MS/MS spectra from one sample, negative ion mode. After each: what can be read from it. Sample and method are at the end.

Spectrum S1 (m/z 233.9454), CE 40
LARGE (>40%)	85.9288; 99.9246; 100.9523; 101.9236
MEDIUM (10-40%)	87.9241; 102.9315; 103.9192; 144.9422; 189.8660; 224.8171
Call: Reads as inorganic or metal-containing ion. The spectrum may be mixed. RT 3.8 min.

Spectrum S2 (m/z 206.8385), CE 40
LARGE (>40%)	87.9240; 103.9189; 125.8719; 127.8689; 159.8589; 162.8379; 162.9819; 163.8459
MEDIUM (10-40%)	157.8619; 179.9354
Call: Reads as inorganic or metal-containing ion. The spectrum may be mixed. RT 3.9 min.

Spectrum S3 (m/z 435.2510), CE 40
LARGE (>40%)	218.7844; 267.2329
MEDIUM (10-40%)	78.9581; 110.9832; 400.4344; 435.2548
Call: Fragments: 267.2329 C17H31O2-, 78.9581 O3P-. Best ion formula, uncertain: C21H40O7P-. Much of the strong signal is not assigned to this ion. RT 3.9 min.

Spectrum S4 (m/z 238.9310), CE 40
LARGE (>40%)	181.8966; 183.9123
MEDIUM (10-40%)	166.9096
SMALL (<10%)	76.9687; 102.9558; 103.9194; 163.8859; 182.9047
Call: Reads as inorganic or metal-containing ion. The spectrum may be mixed. RT 3.9 min.

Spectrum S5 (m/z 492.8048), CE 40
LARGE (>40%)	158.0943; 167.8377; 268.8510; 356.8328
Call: Reads as inorganic or metal-containing ion. RT 4.0 min.

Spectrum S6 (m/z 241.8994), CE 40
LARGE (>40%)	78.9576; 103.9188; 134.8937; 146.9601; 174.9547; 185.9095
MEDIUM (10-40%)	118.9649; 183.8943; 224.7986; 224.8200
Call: Reads as inorganic or metal-containing ion. The spectrum may be mixed. RT 4.0 min.

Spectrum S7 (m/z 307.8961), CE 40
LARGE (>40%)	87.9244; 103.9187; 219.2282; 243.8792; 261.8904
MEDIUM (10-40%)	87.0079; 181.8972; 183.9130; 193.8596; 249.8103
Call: Reads as inorganic or metal-containing ion. The spectrum may be mixed. RT 4.0 min.

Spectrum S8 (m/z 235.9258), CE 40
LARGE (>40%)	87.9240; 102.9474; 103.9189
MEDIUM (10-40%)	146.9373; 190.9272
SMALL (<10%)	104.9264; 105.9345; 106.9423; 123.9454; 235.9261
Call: Reads as inorganic or metal-containing ion. RT 4.1 min.

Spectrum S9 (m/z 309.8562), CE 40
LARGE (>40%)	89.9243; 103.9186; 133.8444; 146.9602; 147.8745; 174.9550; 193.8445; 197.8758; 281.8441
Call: Reads as inorganic or metal-containing ion. RT 4.2 min.

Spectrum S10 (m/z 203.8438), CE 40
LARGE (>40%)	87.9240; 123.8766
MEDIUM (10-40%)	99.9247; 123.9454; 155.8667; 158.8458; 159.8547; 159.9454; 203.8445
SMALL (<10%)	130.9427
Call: Reads as inorganic or metal-containing ion. The spectrum may be mixed. RT 4.2 min.

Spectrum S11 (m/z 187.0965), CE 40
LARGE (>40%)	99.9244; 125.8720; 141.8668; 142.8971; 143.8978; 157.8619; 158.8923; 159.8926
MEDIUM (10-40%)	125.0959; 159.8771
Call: Best ion formula, uncertain: C9H15O4-. This spectrum alone may not be enough to confirm it. Much of the strong signal is not assigned to this ion. The spectrum may be mixed. RT 4.4 min.

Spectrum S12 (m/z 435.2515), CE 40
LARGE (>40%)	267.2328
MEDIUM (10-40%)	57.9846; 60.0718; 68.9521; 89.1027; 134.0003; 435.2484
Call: A weak lead: LPA 18:1, C21H41O7P, [M-H]-. RT 4.5 min.

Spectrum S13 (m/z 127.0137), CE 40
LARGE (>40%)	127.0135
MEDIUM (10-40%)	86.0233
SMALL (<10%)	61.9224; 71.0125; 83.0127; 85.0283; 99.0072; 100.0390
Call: Unknown. RT 4.5 min.

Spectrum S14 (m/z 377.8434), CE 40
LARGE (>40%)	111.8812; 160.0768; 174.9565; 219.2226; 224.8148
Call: Reads as inorganic or metal-containing ion. RT 4.6 min.

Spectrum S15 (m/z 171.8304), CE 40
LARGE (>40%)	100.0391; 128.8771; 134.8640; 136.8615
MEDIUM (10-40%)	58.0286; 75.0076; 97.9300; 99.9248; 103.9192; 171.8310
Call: Reads as inorganic or metal-containing ion. The spectrum may be mixed. RT 4.6 min.

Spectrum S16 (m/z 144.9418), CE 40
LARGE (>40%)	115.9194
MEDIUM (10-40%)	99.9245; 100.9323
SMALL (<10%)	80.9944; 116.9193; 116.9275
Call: Reads as inorganic or metal-containing ion. The spectrum may be mixed. RT 4.6 min.

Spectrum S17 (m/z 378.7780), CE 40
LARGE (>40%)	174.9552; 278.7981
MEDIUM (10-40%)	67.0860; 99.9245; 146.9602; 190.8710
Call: Reads as inorganic or metal-containing ion. The spectrum may be mixed. RT 4.6 min.

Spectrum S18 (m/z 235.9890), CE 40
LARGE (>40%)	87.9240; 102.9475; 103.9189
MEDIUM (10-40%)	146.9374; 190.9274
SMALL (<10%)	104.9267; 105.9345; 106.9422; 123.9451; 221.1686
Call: Reads as inorganic or metal-containing ion. RT 4.7 min.

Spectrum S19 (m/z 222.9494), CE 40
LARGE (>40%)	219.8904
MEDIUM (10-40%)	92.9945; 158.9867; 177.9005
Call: Reads as inorganic or metal-containing ion. The spectrum may be mixed. RT 4.7 min.

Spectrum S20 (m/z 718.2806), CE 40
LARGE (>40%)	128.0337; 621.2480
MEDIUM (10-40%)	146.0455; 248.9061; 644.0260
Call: Formula candidates: C25H54NO18P2- (88% of fragment height). RT 4.7 min.

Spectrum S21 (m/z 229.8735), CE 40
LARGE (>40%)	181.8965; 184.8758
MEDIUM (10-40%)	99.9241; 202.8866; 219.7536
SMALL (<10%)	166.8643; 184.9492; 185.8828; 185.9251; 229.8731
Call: Reads as inorganic or metal-containing ion. RT 4.7 min.

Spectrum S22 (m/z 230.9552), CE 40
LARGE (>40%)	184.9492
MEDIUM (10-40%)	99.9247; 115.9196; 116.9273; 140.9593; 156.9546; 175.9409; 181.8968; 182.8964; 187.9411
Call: Reads as inorganic or metal-containing ion. RT 4.8 min.

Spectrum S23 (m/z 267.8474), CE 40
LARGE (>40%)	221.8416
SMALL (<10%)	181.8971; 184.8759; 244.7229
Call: Reads as inorganic or metal-containing ion. RT 4.8 min.

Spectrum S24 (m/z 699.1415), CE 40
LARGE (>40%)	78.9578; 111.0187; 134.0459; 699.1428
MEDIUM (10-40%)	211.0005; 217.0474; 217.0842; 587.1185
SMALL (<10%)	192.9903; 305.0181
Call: Formula candidates: C21H37N2O20P2- (81% of fragment height). RT 4.9 min.

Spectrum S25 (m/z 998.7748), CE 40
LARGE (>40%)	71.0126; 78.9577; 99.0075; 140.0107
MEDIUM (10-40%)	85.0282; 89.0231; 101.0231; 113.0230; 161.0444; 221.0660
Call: No annotation. The spectrum may be mixed. RT 4.9 min.

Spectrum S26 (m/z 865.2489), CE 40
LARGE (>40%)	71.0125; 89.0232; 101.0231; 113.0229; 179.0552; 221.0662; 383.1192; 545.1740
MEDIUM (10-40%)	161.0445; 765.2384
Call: Not annotated. RT 4.9 min.

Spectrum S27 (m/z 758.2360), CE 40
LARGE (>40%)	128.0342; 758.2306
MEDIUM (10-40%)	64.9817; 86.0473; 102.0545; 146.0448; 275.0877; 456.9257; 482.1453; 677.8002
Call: No confident match or formula. RT 5.0 min.

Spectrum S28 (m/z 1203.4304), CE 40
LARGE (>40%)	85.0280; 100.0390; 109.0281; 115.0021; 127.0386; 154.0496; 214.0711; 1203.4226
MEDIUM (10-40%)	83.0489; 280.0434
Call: Unknown. The spectrum may be mixed. RT 5.0 min.

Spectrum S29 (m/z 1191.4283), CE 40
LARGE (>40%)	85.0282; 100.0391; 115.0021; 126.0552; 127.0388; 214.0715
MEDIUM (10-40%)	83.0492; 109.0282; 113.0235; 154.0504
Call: Unknown. The spectrum may be mixed. RT 5.0 min.

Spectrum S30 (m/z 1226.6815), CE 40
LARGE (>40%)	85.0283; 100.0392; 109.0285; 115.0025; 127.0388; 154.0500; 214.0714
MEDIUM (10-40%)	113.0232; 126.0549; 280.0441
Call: No annotation. The spectrum may be mixed. RT 5.1 min.

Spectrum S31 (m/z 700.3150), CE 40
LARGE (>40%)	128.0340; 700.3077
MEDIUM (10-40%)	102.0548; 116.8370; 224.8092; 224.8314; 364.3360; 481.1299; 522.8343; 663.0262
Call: Formula candidates: C33H50NO15- (36% of fragment height). RT 5.1 min.

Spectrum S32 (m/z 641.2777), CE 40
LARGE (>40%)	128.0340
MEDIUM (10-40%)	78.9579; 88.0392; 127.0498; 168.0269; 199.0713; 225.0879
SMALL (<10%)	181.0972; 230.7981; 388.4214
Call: Unassigned. RT 5.1 min.

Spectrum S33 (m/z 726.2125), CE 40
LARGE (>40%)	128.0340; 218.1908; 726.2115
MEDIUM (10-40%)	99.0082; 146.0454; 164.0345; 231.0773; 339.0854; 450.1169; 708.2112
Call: C30H32N9O13-; most likely C30H33N9O13 as [M-H]-. No structure assigned. Class: Carboxylic acids and derivatives. This scan alone may not settle the call. RT 5.1 min.
Structure candidates for C30H33N9O13 [M-H]-, most likely first: Nc1nc2ncc(CN(C=O)c3ccc(C(=O)NC(CCC(=O)NC(CCC(=O)NC(CCC(=O)O)C(=O)O)C(=O)O)C(=O)O)cc3)nc2c(=O)[nH]1 43%; something else 57%

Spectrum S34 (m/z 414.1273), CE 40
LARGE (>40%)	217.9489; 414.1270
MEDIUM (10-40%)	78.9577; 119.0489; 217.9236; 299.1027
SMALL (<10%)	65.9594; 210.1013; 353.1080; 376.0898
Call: The ion is C18H21N3NaO7-. Another ion of the same compound would help confirm this. RT 5.1 min.

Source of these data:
Sample origin: Edwardsiella tarda
MS platform: Agilent 6470A
Run details: material: Bacterial cells; strain: ATCC 15947; time: 5 h; treatment: control (no arginine); medium: M9 minimal medium; chromatography: Normal phase; Agilent ZORBAX Eclipse Plus C18 (100 x 2.1 mm, 3.5 µm)
Project: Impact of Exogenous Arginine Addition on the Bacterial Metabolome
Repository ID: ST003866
